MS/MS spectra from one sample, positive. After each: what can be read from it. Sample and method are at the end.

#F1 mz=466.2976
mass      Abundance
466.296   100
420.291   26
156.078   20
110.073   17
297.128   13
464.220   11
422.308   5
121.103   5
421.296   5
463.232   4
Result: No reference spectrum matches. Formula: undetermined. Mass differences fit CO2 to 422.308, CH2O2 to 420.291. Low-mass fragments fit 121.103 C9H13+. Retention 252 s.

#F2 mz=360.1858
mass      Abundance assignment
163.077   100       C10H11O2+ loss of C10H15NO3
105.034   80        C7H5O+
164.083   16
106.038   14
133.105   5
155.108   5         C9H15O2+
139.079   5
91.054    4         C7H7+
Result: [M+NH4]+ of C20H22O5; best candidate, uncertain: Di(propylene glycol) dibenzoate, CC(COCC(C)OC(=O)c1ccccc1)OC(=O)c1ccccc1. Retention 254 s.
Possible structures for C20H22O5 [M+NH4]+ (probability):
  0.63 Di(propylene glycol) dibenzoate, CC(COCC(C)OC(=O)c1ccccc1)OC(=O)c1ccccc1
  0.14 2-(2-benzoyloxypropoxy)propyl benzoate, CC(COC(=O)c1ccccc1)OCC(C)OC(=O)c1ccccc1
  0.06 2-(1-benzoyloxypropan-2-yloxy)propyl benzoate, CC(COC(=O)c1ccccc1)OC(C)COC(=O)c1ccccc1
  0.04 3-(3-benzoyloxypropoxy)propyl benzoate, O=C(OCCCOCCCOC(=O)c1ccccc1)c1ccccc1
  0.13 none of these

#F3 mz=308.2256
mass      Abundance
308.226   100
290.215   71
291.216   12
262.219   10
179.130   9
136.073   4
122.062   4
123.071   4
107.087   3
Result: The ion is C18H30NO3+. This scan alone may not settle the call. Retention 255 s.

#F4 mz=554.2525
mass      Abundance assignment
554.254   100       C26H45KNO7S+ (precursor)
536.248   14        C26H43KNO6S+ loss of H2O
337.107   6
537.247   4
149.097   2         C10H13O+
431.332   2
551.217   2
518.236   2         C26H41KNO5S+ loss of 2 H2O
552.229   2
147.078   2
Result: Tentative composition C26H45KNO7S+. Another ion of the same compound would help confirm this. Retention 256 s.

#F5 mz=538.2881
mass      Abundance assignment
148.005   100
538.286   26        C26H45NNaO7S+ (precursor)
520.278   25
502.268   13
395.262   13
413.268   12
521.282   7
337.108   7         C15H22NaO5S+
536.239   6
431.285   6
Result: Ion C26H45NNaO7S+, likely [M+Na]+ of C26H45NO7S; structure open. Class: Steroids and steroid derivatives. This scan alone may not settle the call. Retention 256 s.
Possible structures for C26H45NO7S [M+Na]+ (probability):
  0.28 taurohyocholic acid, CC(CCC(=O)NCCS(=O)(=O)O)C1CCC2C3C(O)C(O)C4CC(O)CCC4(C)C3CCC12C
  0.03 CC(CCC(=O)NCCS(=O)(=O)O)C1CCC2C3C(O)CC4CC(O)CCC4(C)C3C(O)CC12C
  0.03 CC(CCC(=O)NCCS(=O)(=O)O)C1CCC2C3CC(O)C4CC(O)CCC4(C)C3CC(O)C12C
  0.66 none of these

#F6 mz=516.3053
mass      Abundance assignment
126.023   100       C2H8NO3S+
462.275   57
355.266   51
337.256   50
480.286   36
159.118   27
319.246   20
463.276   16
161.133   15        C12H17+
208.066   14        C7H14NO4S+ (*C(C)CCC(=O)NCCS(=O)(=O)O)
Result: Likely taurohyocholic acid, CC(CCC(=O)NCCS(=O)(=O)O)C1CCC2C3C(O)C(O)C4CC(O)CCC4(C)C3CCC12C (C26H45NO7S, [M+H]+). Class: Steroids and steroid derivatives. Retention 257 s.
Possible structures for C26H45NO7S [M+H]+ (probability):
  0.73 taurohyocholic acid, CC(CCC(=O)NCCS(=O)(=O)O)C1CCC2C3C(O)C(O)C4CC(O)CCC4(C)C3CCC12C
  0.27 none of these

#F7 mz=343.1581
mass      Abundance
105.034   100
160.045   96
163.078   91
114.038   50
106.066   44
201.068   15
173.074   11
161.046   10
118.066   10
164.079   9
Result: The ion is C20H23O5+. This scan alone may not settle the call. Much of the strong signal is not assigned to this ion. Retention 262 s.

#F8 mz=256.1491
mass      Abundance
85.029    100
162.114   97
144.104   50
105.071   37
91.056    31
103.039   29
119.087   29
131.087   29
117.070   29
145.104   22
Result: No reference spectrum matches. Formula: undetermined. Retention 263 s.

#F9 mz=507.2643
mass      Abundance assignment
313.220   100       C21H29O2+ loss of C6H10O7
331.231   99
271.209   53        C19H27O+
295.209   51
229.160   33        C16H21O+
255.177   29        C18H23O+
332.235   29
314.223   28
243.177   24        C17H23O+
269.194   23
Result: Ion C27H39O9+, likely [M+H]+ of C27H38O9; structure open. This scan alone may not settle the call. Retention 264 s.
Possible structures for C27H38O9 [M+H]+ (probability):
  0.38 11-Hydroxyprogesterone 11-glucuronide, CC(=O)C1CCC2C3CCC4=CC(=O)CCC4(C)C3C(OC3OC(C(=O)O)C(O)C(O)C3O)CC12C
  0.62 none of these

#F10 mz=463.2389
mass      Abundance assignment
133.102   100       C10H13+
269.193   64        C19H25O+ loss of C6H10O7
173.097   59        C12H13O+
173.134   36        C13H17+
145.103   24        C11H13+
147.118   22        C11H15+
134.105   20
97.066    19        C6H9O+
175.114   19
251.184   19        C12H27O5+
Result: Ion C25H35O8+, likely [M+H]+ of C25H34O8; structure open. Retention 266 s.
Possible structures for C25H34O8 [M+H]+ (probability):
  0.32 6-dehydrotestosterone 17-glucosiduronic acid, CC12CCC(=O)C=C1C=CC1C2CCC2(C)C(OC3OC(C(=O)O)C(O)C(O)C3O)CCC12
  0.07 CC(=O)OC1CCC2C3CCC4=CC(=O)CCC4(C)C3C(OC(=O)CCOC(=O)O)CC12C
  0.04 CC12CCC3C(CC=C4C=C(OC5OC(C(=O)O)C(O)C(O)C5O)CCC43C)C1CCC2=O
  0.57 none of these

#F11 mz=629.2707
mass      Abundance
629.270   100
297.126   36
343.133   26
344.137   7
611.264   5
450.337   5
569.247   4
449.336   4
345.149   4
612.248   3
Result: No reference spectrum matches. Tentative formulas, best first: C33H45N2O6S2+ (100% of fragment height). Mass differences fit H2O to 611.264, C2H4O2 to 569.247. Retention 267 s.

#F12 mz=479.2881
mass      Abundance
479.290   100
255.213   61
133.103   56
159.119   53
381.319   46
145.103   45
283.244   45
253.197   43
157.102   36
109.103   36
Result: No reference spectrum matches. Formula: undetermined. Low-mass fragments fit 109.103 C8H13+. Retention 268 s.

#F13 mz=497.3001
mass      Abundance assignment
479.288   100       C27H43O5S+ loss of H2O
283.245   42
159.119   34        C9H19S+
351.166   34        C19H27O4S+ loss of C8H18O2
253.198   32
133.103   30        C10H13+
381.320   29        C24H45OS+ loss of C3O5
480.291   28
255.213   25
147.118   25        C11H15+
Result: Tentative composition C27H45O6S+. This scan alone may not settle the call. Retention 268 s.

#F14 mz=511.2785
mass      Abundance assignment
395.299   100       C24H43O2S+ loss of C3O5
253.197   99
157.103   80
159.119   59
351.167   52
133.102   50        C10H13+
255.212   47
145.102   44        C11H13+
211.149   42
396.301   37
Result: Ion C27H43O7S+, likely [M+H]+ of C27H42O7S; structure open. Class: Steroids and steroid derivatives. Retention 270 s.

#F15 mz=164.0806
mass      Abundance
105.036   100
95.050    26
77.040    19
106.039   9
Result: Tentative composition C10H11O2+. The selected precursor is its M+1 isotope peak. Retention 273 s.

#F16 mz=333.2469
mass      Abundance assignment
149.061   100       C9H9O2+ loss of C12H24O
105.035   33        C7H5O+
150.064   11
Result: The ion is C21H33O3+. This scan alone may not settle the call. Retention 274 s.
Possible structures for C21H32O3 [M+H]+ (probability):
  0.11 Alfaxalone, CC(=O)C1CCC2C3CCC4CC(O)CCC4(C)C3C(=O)CC12C
  0.89 none of these

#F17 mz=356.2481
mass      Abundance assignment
153.129   100
356.247   77        C19H34NO5+ (precursor)
135.119   67        C10H15+
232.121   46        C10H18NO5+ loss of C9H16
163.078   36
107.087   33        C8H11+
105.035   26        C7H5O+
144.104   25        C7H14NO2+
85.030    23
93.070    16        C7H9+
Result: Ion C19H34NO5+, likely [M+H]+ of C19H33NO5; structure open. Class: Fatty Acyls. Retention 275 s.

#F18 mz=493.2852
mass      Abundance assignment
299.240   100       C21H31O+ loss of C6H10O7
281.230   78
300.244   26
257.230   18
255.214   18
282.232   15
253.197   14        C19H25+
161.134   12        C12H17+
317.251   12        C21H33O2+ loss of C6H8O6
147.118   11        C11H15+
Result: Tentative composition C27H41O8+. Class: Steroids and steroid derivatives. Retention 277 s.
Possible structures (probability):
  0.09 CC(=O)C1CCC2C3CC=C4CC(OC5OC(C(=O)O)C(O)C(O)C5O)CCC4(C)C3CCC12C as [M+H]+ (in silico)
  0.03 17alpha-hydroxypregnanolone glucuronide, CC(=O)C1(O)CCC2C3CCC4CC(OC5OC(C(=O)O)C(O)C(O)C5O)CCC4(C)C3CCC21C as [M+H-H2O]+
  0.88 none of these

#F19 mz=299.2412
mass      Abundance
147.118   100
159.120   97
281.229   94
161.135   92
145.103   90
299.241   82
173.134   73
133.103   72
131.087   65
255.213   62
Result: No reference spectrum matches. Tentative formulas, best first: C18H35OS+ (100% of fragment height). Mass differences fit H2O to 281.229. Retention 278 s.

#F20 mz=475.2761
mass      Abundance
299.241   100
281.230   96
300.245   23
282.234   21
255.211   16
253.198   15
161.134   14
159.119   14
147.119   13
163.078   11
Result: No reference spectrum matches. Tentative formulas, best first: C24H43O7S+ (100% of fragment height). Mass differences fit C6H8O6 to 299.241. Retention 278 s.

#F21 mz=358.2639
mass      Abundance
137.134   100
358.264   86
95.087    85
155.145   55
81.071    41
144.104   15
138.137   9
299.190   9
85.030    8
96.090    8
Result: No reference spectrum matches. Formula: undetermined. Low-mass fragments fit 155.145 C10H19O+, 144.104 C7H14NO2+, 137.134 C10H17+, 95.087 C7H11+, 85.030 C4H5O2+, 81.071 C6H9+. Retention 279 s.

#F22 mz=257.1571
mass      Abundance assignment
162.115   100
85.030    95        C4H5O2+ loss of C13H16
144.104   55
105.071   46        C8H9+ loss of C9H12O2
119.087   31        C9H11+ loss of C8H10O2
91.056    26        C7H7+ loss of C10H14O2
105.036   21
133.103   18        C10H13+ loss of C7H8O2
93.071    14        C7H9+ loss of C10H12O2
103.040   14
Result: Tentative composition C17H21O2+. This scan alone may not settle the call. Retention 280 s.

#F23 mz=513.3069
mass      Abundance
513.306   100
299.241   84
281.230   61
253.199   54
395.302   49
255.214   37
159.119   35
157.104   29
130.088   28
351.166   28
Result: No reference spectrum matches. Formula: undetermined. Retention 280 s.

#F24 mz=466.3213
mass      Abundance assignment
412.291   100
337.258   80        C17H37O6+ loss of C9H7N
413.294   37
319.246   34        C17H35O5+ loss of C9H9NO
227.147   29
158.082   22        C7H12NO3+ (*C(C)CCC(=O)NCC(=O)O)
371.263   22
213.167   21
227.182   18        C17H23+
338.262   17
Result: Likely glycocholic acid, CC(CCC(=O)NCC(=O)O)C1CCC2C3C(O)CC4CC(O)CCC4(C)C3CC(O)C12C (C26H43NO6, [M+H]+). Class: Steroids and steroid derivatives. Retention 287 s.
Possible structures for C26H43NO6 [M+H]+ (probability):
  0.88 glycocholic acid, CC(CCC(=O)NCC(=O)O)C1CCC2C3C(O)CC4CC(O)CCC4(C)C3CC(O)C12C
  0.12 none of these

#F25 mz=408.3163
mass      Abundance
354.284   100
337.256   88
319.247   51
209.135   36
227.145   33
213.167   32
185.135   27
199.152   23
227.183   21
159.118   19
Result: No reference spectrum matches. Formula: undetermined. Mass differences fit 3 H2O to 354.284. Retention 288 s.

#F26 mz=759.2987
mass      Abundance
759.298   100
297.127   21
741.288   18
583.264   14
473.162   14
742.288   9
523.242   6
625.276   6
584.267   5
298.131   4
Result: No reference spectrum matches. Tentative formulas, best first: C37H47N2O15+ (100% of fragment height); C40H48NaO13+ (100% of fragment height). Mass differences fit H2O to 741.288, C6H8O6 to 583.264. Retention 289 s.

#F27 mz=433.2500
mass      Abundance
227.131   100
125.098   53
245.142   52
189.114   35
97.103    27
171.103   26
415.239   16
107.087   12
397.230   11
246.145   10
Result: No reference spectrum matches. Tentative formulas, best first: C19H37N4O5S+ (92% of fragment height). Mass differences fit H2O to 415.239, 2 H2O to 397.230. Low-mass fragments fit 107.087 C8H11+, 97.103 C7H13+. Retention 293 s.

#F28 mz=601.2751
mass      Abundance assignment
299.143   100       C22H19O+
287.144   46        C21H19O+
271.113   19        C20H15O+
365.142   17
269.132   17
303.140   16
300.148   15
285.126   10
288.148   9
261.114   7
Result: Ion C33H37N4O7+, likely [M+H]+ of C33H36N4O7; structure open. Class: Tetrapyrroles and derivatives. Retention 296 s.
Possible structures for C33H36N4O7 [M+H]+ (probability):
  0.10 C=CC1=C(C)C(=Cc2[nH]c(Cc3[nH]c(C=C4NC(=O)C(C)=C4C=C)c(C)c3CCC(=O)O)c(CCC(=O)O)c2C)[NH+]([O-])C1=O
  0.07 C=CC1=C(C)C(=Cc2[nH]c(Cc3[nH]c(C=C4NC(=O)C(C)=C4C4CO4)c(C)c3CCC(=O)O)c(CCC(=O)O)c2C)NC1=O (in silico)
  0.03 C=CC1=C(C)C(=O)NC1=Cc1[nH]c(Cc2[nH]c(C=C3NC(=O)C(C4CO4)=C3C)c(C)c2CCC(=O)O)c(CCC(=O)O)c1C (in silico)
  0.80 none of these

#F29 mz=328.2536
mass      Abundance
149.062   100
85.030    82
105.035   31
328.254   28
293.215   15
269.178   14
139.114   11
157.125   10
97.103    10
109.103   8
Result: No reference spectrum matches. Formula: undetermined. Mass differences fit H2O + NH3 to 293.215, C3H9N to 269.178. Low-mass fragments fit 109.103 C8H13+, 85.030 C4H5O2+. Retention 297 s.

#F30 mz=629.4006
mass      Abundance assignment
381.321   100
345.149   44
382.325   39
399.332   28
141.020   17        C6H5O4+
363.310   14        C20H43O5+
400.335   11
557.357   8         C32H49N2O6+ loss of H8O4
417.347   7         C26H45N2O2+
346.154   7
Result: Tentative composition C32H57N2O10+. Another ion of the same compound would help confirm this. Retention 299 s.

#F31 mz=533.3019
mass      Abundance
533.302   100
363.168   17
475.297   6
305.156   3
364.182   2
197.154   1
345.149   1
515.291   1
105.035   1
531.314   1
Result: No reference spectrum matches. Tentative formulas, best first: C32H41N2O5+ (88% of fragment height). Retention 309 s.

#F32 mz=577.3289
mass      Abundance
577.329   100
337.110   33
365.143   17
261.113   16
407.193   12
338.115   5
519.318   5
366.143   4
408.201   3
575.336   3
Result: Tentative composition C30H50NaO9+. Another ion of the same compound would help confirm this. Retention 311 s.

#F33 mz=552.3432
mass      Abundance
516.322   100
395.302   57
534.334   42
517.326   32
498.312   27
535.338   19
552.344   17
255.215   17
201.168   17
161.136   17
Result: Tentative composition C30H50NO6S+. Retention 313 s.

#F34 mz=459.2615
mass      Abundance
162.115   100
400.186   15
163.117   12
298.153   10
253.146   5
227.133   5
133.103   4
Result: Tentative composition C23H39O9+. This scan alone may not settle the call. Much of the strong signal is not assigned to this ion. Retention 317 s.

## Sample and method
Sample origin: Homo sapiens
Acquired on: maXis
Preparation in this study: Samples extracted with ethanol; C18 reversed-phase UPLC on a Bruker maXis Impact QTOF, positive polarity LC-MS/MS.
Clinical group: healthy late preterm infant
Method: C18 RP-UPLC maXis Impact positive mode
Material: feces
Accession: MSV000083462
